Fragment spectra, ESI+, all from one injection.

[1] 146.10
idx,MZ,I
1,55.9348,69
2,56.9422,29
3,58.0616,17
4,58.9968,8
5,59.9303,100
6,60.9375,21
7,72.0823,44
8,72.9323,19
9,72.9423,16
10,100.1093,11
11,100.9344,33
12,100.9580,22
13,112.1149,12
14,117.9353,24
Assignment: Reads as inorganic or metal-containing ion. Confidence 0.80. Retention time: 1.8 min.

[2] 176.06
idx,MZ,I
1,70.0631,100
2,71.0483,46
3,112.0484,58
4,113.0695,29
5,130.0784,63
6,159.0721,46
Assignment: Reads as inorganic or metal-containing ion. This scan alone may not settle the call. Confidence 0.78. Retention time: 1.9 min.

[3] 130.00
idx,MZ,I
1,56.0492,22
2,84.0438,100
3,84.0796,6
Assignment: Reads as inorganic or metal-containing ion. This scan alone may not settle the call. Confidence 0.78. Retention time: 1.8 min.

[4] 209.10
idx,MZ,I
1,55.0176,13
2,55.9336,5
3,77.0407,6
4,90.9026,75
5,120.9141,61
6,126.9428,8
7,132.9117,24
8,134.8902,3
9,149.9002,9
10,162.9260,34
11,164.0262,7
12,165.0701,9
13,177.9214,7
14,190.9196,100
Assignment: Reads as inorganic or metal-containing ion. Confidence 0.80. Retention time: 1.8 min.

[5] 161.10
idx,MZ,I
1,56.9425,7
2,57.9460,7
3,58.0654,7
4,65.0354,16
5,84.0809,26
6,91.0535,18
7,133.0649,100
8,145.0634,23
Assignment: Reads as inorganic or metal-containing ion. This scan alone may not settle the call. Confidence 0.78. Retention time: 1.8 min.

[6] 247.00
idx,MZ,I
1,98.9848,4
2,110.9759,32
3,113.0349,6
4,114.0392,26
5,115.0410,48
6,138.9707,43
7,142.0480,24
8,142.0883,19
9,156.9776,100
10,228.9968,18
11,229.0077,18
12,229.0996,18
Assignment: Reads as inorganic or metal-containing ion. This scan alone may not settle the call. Confidence 0.78. Retention time: 1.9 min.

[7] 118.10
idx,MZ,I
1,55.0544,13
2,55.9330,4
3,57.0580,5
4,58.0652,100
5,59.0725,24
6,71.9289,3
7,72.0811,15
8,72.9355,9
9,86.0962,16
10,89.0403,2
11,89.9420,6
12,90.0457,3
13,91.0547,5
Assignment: No formula scored well. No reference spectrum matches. Retention time: 1.8 min.

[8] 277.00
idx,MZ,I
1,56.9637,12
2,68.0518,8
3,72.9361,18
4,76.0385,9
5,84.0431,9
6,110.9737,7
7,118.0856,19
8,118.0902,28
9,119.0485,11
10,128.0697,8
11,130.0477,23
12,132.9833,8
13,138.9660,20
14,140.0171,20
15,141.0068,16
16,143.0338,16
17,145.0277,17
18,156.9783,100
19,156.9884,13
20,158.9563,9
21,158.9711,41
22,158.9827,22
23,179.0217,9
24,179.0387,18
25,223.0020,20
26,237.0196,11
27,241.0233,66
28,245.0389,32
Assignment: Reads as inorganic or metal-containing ion. This scan alone may not settle the call. Confidence 0.78. Retention time: 1.8 min.

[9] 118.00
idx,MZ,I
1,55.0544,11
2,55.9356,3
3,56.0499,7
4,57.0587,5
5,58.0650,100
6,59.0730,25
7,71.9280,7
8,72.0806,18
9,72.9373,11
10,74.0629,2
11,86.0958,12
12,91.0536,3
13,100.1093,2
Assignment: Reads as inorganic or metal-containing ion. This scan alone may not settle the call. Confidence 0.78. Retention time: 1.8 min.

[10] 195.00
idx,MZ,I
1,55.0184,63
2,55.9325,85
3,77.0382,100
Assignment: Reads as inorganic or metal-containing ion. This scan alone may not settle the call. Confidence 0.78. Retention time: 1.8 min.

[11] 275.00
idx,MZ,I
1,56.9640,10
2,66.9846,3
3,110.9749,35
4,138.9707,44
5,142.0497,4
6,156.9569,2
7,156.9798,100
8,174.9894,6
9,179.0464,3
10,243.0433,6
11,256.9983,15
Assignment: Reads as inorganic or metal-containing ion. Confidence 0.80. Retention time: 1.9 min.

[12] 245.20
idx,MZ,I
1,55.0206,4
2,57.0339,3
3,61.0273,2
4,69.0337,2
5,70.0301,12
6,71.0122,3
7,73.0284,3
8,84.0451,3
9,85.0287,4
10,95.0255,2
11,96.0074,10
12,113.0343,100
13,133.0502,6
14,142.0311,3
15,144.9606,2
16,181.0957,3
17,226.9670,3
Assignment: Reads as inorganic or metal-containing ion. This scan alone may not settle the call. Confidence 0.78. Retention time: 1.9 min.

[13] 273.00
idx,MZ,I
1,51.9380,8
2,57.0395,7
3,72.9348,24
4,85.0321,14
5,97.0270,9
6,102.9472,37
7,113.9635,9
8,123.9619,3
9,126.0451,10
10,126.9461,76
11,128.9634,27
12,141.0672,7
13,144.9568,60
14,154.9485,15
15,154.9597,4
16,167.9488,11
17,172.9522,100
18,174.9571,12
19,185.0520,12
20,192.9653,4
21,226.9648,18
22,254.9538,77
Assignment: Reads as inorganic or metal-containing ion. Confidence 0.80. Retention time: 1.9 min.

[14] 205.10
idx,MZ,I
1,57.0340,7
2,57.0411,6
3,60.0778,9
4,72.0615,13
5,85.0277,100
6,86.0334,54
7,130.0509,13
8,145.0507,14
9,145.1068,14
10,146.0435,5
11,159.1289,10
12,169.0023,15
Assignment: Reads as inorganic or metal-containing ion. This scan alone may not settle the call. Confidence 0.78. Retention time: 1.8 min.

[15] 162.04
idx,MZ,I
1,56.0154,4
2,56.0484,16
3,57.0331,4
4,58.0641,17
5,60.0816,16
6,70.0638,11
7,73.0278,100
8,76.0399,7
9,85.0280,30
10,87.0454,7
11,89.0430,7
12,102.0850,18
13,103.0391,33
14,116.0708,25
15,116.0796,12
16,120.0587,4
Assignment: Low-mass fragments fit 103.0391 C4H7O3+, 85.0280 C4H5O2+. Possible markers: 85.0280 (the acylcarnitine marker). No formula scored well. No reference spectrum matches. Retention time: 1.9 min.

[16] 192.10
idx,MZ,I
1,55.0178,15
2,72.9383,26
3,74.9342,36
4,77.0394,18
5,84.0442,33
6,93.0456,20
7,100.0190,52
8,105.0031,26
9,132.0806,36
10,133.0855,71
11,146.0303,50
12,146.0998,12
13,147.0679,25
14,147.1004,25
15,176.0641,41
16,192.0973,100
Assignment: Reads as inorganic or metal-containing ion. This scan alone may not settle the call. Confidence 0.78. Retention time: 1.8 min.

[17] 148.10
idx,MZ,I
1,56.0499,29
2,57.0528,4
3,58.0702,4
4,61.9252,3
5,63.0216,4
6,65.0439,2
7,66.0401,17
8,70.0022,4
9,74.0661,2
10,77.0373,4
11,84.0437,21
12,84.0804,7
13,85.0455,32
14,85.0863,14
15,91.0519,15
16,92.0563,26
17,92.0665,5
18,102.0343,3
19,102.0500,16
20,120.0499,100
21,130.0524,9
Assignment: Reads as inorganic or metal-containing ion. This scan alone may not settle the call. Confidence 0.78. Retention time: 1.8 min.

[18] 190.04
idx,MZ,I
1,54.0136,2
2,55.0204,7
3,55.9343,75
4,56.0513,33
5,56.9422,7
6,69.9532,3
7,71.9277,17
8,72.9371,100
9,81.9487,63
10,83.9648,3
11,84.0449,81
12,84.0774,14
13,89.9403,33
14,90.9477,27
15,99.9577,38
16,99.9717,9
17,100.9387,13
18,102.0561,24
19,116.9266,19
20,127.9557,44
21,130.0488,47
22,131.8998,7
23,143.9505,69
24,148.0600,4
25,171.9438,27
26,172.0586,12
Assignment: Reads as inorganic or metal-containing ion. Confidence 0.80. Retention time: 1.9 min.

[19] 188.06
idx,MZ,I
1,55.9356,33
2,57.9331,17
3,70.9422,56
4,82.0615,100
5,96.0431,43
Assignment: Reads as inorganic or metal-containing ion. This scan alone may not settle the call. Confidence 0.78. Retention time: 1.9 min.

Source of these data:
Source: Mus musculus
Mass spectrometer: ABI Sciex 5600 TripleTOF
Genotype: wild type
Material: serum
Treatment: none (chow diet)
This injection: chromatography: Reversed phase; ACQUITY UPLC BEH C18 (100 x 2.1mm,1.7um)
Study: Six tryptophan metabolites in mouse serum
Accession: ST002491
